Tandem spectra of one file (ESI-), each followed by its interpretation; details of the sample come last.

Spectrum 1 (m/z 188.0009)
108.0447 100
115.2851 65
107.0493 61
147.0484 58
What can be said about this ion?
The ion is C6H6NO4S-. A better scan would help confirm this. Much of the strong signal is not assigned to this ion. RT = 94 s Energy setting: 15.

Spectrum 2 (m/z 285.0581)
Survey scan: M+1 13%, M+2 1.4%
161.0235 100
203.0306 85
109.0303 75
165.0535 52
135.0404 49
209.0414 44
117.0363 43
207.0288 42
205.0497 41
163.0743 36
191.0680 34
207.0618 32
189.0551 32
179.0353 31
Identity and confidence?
No confident formula. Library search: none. RT = 132 s Energy setting: 15.

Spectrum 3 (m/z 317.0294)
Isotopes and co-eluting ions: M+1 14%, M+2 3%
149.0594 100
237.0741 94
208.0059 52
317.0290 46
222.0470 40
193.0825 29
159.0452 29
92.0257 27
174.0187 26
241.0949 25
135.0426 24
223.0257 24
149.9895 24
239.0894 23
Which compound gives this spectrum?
Precursor loses SO3 to 237.0741. No confident formula. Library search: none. RT = 133 s Energy setting: 15.

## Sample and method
Acquired on: Waters SYNAPT G2-S
